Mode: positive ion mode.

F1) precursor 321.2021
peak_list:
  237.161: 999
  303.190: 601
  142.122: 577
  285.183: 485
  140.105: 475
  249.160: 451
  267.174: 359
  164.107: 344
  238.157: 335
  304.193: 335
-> Precursor loses H2O to 303.190. It comes off at 0.8 min.

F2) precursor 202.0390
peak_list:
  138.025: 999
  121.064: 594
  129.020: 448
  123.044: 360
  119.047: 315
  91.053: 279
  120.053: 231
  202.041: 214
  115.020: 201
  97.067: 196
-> Fragments with one fitting formula: 123.044 C7H7O2+. It comes off at 2.6 min.

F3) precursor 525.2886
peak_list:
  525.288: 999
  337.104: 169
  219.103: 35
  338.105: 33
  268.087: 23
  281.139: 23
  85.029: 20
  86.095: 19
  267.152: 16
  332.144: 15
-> No annotation. It comes off at 2.8 min.

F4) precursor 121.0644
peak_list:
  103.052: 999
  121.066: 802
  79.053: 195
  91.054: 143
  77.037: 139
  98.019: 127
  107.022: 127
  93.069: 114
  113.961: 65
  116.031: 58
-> Composition C8H9O+; not identified further. A better scan would help confirm this. It comes off at 2.9 min.

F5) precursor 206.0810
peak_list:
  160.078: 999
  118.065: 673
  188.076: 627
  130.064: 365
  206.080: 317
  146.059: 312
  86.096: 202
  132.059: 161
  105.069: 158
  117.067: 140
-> Main product ions: 130.064 C9H8N+, 118.065 C8H8N+. C11H12NO3+; most likely C11H11NO3 as [M+H]+. No structure assigned. It comes off at 2.9 min.

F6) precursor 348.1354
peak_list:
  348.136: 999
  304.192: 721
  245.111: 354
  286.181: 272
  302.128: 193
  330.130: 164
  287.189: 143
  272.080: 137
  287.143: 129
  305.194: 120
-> Ion formula probably C17H19FN3O4+. It comes off at 3.0 min.

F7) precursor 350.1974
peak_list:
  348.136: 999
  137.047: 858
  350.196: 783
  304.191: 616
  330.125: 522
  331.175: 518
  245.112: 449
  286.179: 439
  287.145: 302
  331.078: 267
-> Precursor loses CH2O2 to 304.191, CH2O2 + H2O to 286.179. It comes off at 3.0 min.

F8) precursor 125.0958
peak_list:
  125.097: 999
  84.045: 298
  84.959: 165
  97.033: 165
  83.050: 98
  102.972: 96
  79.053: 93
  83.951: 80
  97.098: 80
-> Composition C8H13O+; not identified further. A better scan would help confirm this. It comes off at 3.0 min.

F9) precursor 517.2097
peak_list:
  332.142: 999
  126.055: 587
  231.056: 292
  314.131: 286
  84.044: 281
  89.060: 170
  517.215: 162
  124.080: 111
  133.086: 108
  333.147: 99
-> Precursor loses C8H13NO5 to 314.131. Fragments with one fitting formula: 126.055 C6H8NO2+, 89.060 C4H9O2+, 84.044 C4H6NO+. Commonly read as 89.060 (polyethylene glycol unit), 84.044 (glutamate or glutamine fragment), though other structures fit. It comes off at 3.0 min.

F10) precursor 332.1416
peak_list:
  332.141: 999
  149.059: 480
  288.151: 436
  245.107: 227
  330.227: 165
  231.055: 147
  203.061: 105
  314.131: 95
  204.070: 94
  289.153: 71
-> Peaks explained: 245.107 C17H13N2+, 231.055 C12H8FN2O2+, 203.061 C11H8FN2O+, 149.059 C9H9O2+. C17H19FN3O3+; most likely C17H18FN3O3 as [M+H]+. No structure assigned. Class: Quinolines and derivatives. Confidence 0.85. It comes off at 3.1 min.

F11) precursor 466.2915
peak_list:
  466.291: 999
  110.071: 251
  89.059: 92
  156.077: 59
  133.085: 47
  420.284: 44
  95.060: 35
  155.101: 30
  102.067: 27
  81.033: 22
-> Candidate ion formulas, none certain: C24H40N3O6+ (score 0.61, explains 61%). If right, neutral C24H39N3O6, [M+H]+. Assuming C24H40N3O6+: assigned ions: 420.284 C23H38N3O4+, 156.077 C6H10N3O2+, 110.071 C5H8N3+, 95.060 C5H7N2+. It comes off at 3.2 min.

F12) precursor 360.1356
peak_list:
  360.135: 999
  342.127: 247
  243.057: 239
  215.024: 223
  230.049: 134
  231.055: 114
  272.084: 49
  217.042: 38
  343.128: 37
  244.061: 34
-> Composition C18H19FN3O4+; not identified further. Class: Quinolines and derivatives. Confidence 0.99. It comes off at 3.2 min.

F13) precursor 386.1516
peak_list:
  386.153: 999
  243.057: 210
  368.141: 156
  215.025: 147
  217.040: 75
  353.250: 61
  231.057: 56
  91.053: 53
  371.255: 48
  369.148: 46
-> Precursor loses H2O to 368.141. It comes off at 3.2 min.

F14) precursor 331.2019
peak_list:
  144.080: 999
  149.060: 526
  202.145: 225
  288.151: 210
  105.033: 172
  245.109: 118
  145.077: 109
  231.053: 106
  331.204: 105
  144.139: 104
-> Fragments: 149.060 C9H9O2+, 144.080 C10H10N+, 105.033 C7H5O+. C19H27N2O3+; most likely C19H26N2O3 as [M+H]+. No structure assigned. Confidence 0.82. It comes off at 3.3 min.

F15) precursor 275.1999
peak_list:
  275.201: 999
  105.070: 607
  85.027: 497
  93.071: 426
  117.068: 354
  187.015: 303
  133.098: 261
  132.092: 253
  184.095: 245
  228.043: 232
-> Ion formula probably C18H27O2+. A better scan would help confirm this. Much of the strong signal is not assigned to this ion. It comes off at 3.4 min.

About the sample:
Sample origin: Homo sapiens
Acquired on: maXis
Preparation in this study: Stool extracted with ethanol/methanol, injected in 50% MeOH, C18 reversed-phase UHPLC, Bruker maXis Impact, positive-mode LC-MS/MS.
Recent antibiotic use: <6 months
Extract: ethanol extraction
Material: stool
Data set: CMI - UVA Fecal Metabolomics 10.11.2018
Tags: CMI, GNPS, Fecal, Metabolomics
